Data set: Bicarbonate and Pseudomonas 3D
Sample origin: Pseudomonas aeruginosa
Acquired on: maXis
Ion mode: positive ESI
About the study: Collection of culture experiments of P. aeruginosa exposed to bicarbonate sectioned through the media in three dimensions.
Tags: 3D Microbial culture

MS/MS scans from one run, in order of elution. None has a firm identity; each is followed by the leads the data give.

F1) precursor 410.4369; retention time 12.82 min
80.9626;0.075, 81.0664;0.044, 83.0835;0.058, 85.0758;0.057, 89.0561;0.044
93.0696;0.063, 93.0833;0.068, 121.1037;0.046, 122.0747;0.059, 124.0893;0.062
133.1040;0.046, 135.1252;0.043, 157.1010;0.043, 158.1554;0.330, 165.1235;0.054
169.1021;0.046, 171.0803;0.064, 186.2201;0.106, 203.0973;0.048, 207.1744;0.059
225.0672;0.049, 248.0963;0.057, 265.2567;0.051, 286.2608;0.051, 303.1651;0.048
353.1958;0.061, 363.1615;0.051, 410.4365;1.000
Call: Ion formula probably C27H56NO+. A better scan would help confirm this.

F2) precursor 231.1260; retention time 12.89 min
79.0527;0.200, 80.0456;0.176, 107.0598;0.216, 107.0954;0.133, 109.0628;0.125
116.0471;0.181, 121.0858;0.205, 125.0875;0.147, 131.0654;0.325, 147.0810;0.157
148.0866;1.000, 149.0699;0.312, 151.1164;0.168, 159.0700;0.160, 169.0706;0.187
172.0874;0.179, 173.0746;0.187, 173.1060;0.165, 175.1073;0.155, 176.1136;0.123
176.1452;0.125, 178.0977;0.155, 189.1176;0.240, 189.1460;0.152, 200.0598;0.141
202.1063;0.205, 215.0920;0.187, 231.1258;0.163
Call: Ion formula probably C12H15N4O+. This spectrum alone may not be enough to confirm it. Some main peaks are unassigned, so the spectrum may be mixed.

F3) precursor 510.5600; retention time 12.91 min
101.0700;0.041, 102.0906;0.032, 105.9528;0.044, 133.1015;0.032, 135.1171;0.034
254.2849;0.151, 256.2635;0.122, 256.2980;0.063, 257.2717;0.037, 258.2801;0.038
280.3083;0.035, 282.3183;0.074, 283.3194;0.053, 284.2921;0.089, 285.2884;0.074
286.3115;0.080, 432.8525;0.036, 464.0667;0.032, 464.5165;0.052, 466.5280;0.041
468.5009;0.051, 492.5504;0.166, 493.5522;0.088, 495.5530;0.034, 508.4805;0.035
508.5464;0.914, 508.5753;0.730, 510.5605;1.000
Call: Ion formula probably C34H72NO+.

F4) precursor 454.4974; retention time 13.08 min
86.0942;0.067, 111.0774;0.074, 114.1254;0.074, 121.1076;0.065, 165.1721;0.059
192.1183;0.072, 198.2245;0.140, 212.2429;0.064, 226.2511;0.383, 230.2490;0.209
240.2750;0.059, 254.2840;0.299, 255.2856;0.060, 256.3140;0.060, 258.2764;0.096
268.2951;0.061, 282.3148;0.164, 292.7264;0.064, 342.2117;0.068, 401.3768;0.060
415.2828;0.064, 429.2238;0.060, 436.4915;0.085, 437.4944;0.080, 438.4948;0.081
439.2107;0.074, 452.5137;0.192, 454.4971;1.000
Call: Ion formula probably C30H64NO+.

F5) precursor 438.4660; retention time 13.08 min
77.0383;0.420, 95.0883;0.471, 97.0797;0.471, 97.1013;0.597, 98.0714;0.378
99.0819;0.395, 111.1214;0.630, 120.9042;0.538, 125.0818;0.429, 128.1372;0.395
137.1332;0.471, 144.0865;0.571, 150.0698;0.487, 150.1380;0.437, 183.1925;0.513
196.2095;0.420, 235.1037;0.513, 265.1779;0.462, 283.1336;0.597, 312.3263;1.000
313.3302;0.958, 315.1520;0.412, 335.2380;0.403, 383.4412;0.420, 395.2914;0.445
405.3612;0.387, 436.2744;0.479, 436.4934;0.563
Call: Ion formula probably C29H60NO+. A better scan would help confirm this. Some main peaks are unassigned, so the spectrum may be mixed.

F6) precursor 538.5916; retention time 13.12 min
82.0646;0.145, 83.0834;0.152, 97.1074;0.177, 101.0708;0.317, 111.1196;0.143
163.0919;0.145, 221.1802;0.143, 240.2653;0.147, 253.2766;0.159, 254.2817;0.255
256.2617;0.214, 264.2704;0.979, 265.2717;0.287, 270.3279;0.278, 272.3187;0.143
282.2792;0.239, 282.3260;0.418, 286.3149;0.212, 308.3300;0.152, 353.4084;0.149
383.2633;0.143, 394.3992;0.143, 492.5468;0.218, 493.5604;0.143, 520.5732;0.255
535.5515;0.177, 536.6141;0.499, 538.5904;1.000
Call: Ion formula probably C36H76NO+.

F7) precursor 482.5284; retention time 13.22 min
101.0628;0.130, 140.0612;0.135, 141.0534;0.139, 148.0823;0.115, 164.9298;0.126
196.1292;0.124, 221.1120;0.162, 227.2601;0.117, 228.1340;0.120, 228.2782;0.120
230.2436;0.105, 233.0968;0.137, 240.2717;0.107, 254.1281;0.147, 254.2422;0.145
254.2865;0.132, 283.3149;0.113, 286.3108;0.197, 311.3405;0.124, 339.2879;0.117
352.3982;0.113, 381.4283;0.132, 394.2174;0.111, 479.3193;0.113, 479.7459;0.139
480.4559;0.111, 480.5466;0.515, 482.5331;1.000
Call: Ion formula probably C32H68NO+. A better scan would help confirm this. Some main peaks are unassigned, so the spectrum may be mixed.

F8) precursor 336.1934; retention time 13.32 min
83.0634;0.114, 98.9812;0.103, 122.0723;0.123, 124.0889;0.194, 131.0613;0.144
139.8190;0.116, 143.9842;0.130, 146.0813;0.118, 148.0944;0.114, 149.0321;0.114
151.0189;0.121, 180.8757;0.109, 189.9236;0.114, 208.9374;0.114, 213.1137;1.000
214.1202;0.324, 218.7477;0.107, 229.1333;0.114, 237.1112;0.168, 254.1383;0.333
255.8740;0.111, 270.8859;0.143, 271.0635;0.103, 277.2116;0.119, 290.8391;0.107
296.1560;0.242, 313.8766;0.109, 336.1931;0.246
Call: Ion formula probably C18H22N7+. Some main peaks are unassigned, so the spectrum may be mixed.

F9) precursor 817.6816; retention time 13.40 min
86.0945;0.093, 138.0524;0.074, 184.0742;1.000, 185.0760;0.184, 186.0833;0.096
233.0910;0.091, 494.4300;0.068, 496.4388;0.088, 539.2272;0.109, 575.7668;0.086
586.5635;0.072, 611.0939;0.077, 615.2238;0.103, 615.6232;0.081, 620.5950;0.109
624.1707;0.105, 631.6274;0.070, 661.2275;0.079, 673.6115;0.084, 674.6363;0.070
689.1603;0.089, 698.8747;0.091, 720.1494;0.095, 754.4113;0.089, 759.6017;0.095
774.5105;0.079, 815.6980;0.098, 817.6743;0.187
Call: Probably PC O-38:2, C46H90NO7P, as [M+NH4]+.
Annotated peaks: 494.4300 = C27H61NO4P+; 620.5950 = C40H78NO3+; 759.6017 = C42H84N2O7P+; 817.6743 = precursor
